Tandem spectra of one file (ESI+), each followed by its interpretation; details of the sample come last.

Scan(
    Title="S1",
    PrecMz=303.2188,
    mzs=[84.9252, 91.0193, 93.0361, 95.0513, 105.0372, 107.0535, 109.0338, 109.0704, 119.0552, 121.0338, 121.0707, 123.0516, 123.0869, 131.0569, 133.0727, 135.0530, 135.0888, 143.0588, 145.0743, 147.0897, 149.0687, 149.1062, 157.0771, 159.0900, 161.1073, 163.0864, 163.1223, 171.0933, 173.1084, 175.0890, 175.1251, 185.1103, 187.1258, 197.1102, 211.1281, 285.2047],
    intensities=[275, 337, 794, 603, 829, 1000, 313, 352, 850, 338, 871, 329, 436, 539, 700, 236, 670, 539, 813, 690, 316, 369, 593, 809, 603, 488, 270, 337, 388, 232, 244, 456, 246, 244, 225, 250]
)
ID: Small ions: 161.1073 C10H13N2+. Formula: undetermined. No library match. tR 745 s.

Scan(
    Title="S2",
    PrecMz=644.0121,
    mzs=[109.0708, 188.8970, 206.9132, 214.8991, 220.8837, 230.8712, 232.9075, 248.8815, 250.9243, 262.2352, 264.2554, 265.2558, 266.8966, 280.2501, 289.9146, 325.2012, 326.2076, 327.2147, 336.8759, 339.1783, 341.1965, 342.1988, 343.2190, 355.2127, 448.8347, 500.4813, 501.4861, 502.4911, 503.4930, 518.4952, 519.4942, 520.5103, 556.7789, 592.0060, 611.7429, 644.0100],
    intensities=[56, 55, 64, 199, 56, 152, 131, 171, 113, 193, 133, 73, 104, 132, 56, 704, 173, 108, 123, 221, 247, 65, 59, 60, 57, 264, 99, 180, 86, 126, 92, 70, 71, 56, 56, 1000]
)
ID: Likely inorganic or metal-containing ion. A better scan would help confirm this. (p = 0.72). tR 745 s.

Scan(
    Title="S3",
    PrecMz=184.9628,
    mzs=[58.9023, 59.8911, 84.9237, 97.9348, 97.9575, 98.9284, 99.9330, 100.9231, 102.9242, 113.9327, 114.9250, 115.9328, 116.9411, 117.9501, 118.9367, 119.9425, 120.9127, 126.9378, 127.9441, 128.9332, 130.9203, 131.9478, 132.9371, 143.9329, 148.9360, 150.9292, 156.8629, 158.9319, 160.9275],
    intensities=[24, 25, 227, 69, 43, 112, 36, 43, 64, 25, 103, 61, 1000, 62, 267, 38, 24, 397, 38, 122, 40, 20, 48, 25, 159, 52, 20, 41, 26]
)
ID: Likely inorganic or metal-containing ion. (p = 0.80). tR 739 s.

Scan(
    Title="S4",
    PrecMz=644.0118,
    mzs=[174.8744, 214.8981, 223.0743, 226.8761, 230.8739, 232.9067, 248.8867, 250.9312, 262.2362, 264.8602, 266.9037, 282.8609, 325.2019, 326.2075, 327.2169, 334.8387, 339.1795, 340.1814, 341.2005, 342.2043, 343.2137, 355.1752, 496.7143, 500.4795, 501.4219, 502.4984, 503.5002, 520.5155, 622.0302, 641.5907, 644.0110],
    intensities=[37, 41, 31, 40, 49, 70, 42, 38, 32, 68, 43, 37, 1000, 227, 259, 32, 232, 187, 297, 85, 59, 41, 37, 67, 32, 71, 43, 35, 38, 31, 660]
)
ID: Likely inorganic or metal-containing ion. A better scan would help confirm this. (p = 0.75). tR 750 s.

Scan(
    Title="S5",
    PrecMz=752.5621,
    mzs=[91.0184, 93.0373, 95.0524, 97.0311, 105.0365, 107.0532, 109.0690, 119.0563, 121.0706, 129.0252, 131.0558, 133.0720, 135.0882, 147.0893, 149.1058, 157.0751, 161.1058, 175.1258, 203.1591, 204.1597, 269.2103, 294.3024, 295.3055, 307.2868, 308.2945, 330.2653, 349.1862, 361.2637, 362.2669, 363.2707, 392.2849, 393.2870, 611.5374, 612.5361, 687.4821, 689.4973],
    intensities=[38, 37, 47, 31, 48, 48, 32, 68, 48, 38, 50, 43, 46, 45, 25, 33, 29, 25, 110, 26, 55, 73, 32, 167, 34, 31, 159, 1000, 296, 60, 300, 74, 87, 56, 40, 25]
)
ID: Best ion formula, uncertain: C43H79NO7P+. A better scan would help confirm this. tR 730 s.

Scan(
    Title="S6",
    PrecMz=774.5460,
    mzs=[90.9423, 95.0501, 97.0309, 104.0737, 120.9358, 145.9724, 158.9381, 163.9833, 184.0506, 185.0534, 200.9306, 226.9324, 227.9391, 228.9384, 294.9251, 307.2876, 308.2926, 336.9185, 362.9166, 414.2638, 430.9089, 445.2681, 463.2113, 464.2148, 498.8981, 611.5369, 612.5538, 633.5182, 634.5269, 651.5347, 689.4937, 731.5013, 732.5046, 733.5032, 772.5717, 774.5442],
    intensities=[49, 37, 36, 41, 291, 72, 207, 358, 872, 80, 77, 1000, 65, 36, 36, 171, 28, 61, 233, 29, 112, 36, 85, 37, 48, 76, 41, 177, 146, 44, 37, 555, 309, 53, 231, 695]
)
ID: Best ion formula, uncertain: C43H78NNaO7P+. This ion alone may not settle the call. tR 732 s.

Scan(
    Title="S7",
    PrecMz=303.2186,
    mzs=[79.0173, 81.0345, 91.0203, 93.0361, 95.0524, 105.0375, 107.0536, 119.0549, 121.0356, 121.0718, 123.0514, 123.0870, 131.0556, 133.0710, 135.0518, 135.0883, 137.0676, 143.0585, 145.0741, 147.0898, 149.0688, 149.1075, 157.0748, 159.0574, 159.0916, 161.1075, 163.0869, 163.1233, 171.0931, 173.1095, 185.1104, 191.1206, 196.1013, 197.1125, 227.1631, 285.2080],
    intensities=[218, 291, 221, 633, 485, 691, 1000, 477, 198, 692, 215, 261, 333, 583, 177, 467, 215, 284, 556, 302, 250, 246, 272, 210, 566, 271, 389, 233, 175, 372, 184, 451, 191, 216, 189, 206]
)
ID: Neutral losses: H2O to 285.2080. Small ions: 163.1233 C10H15N2+, 161.1075 C10H13N2+, 149.1075 C9H13N2+, 79.0173 C5H3O+. Formula: undetermined. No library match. tR 742 s.

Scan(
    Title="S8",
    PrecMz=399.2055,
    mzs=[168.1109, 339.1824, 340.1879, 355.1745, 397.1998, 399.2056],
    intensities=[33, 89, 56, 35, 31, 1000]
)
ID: [M+Na]+ of C24H28N2O2, probably CC(=O)OC(C)(C#CCN1CCCCC1c1cccnc1)Cc1ccccc1. tR 713 s.

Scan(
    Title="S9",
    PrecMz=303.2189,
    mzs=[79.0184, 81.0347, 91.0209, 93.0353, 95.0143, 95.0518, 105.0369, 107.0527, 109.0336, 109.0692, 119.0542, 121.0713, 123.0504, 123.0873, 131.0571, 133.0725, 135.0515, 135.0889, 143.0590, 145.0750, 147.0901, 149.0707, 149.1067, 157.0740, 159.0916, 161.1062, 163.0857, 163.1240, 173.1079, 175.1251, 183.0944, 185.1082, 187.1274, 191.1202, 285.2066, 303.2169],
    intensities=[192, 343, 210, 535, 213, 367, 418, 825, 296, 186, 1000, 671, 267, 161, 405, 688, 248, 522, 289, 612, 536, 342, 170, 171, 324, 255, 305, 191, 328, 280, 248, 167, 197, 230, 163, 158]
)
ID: Neutral losses: H2O to 285.2066. Small ions: 173.1079 C11H13N2+, 149.1067 C9H13N2+, 79.0184 C5H3O+. Formula: undetermined. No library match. tR 744 s.

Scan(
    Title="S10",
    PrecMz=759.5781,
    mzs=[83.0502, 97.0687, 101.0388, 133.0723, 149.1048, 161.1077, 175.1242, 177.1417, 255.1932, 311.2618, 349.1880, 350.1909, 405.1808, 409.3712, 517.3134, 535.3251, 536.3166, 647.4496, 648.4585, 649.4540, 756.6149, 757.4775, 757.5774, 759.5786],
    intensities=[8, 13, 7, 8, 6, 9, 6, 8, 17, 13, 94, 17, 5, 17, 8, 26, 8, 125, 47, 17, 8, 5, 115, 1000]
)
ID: Small ions: 161.1077 C10H13N2+, 101.0388 C8H5+. Formula: undetermined. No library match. tR 719 s.

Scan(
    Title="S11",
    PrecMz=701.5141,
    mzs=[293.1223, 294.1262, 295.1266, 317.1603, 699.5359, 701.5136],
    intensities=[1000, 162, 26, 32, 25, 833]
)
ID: Ranked ion formulas (unconfirmed): C38H73N2O7S+ (88% of fragment height). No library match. tR 723 s.

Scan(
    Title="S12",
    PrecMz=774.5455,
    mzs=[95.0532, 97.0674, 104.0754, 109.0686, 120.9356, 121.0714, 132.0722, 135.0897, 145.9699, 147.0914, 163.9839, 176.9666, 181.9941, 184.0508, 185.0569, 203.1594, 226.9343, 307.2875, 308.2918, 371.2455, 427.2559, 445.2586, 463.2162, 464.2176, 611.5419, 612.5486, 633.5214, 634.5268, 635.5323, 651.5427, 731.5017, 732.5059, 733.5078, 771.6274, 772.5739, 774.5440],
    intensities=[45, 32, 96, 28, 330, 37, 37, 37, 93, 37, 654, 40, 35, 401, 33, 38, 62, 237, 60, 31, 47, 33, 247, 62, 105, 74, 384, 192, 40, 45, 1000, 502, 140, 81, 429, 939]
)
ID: Best ion formula, uncertain: C43H78NNaO7P+. This ion alone may not settle the call. tR 728 s.

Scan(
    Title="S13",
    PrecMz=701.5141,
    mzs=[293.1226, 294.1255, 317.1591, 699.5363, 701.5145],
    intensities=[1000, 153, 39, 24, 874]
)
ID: Ranked ion formulas (unconfirmed): C39H74O8P+ (82% of fragment height); C38H73N2O7S+ (82% of fragment height). If right, neutral C39H73O8P, [M+H]+. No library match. tR 722 s.

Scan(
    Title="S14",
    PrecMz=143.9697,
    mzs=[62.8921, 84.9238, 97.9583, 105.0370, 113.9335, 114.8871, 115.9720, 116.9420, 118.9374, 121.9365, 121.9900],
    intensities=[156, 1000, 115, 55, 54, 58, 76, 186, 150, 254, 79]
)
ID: Likely inorganic or metal-containing ion. (p = 0.80). tR 740 s.

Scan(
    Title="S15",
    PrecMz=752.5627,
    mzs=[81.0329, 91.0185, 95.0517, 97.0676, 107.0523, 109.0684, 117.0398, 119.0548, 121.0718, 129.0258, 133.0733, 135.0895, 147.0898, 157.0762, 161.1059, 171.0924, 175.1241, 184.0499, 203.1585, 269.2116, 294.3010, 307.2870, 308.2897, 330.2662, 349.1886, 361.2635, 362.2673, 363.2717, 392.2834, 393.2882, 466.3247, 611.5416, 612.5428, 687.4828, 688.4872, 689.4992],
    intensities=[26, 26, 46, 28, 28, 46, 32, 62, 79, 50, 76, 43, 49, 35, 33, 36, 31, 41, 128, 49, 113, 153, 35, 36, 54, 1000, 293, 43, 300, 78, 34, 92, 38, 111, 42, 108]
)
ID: Best ion formula, uncertain: C43H79NO7P+. A better scan would help confirm this. tR 731 s.

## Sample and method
Organism or sample type: Sarcophyton glaucum
Instrument: maXis
Sample: latitude and longitude as deposited: 6.98 N, 134.22 E; method: C18 reverse phase, ESI positive, maXis; material: soft coral tissue, dried; extract: dichloromethane-methanol (1:1); genotype: clade F
Dataset: Sarcophyton coral samples from Palau
Keywords: coral
MassIVE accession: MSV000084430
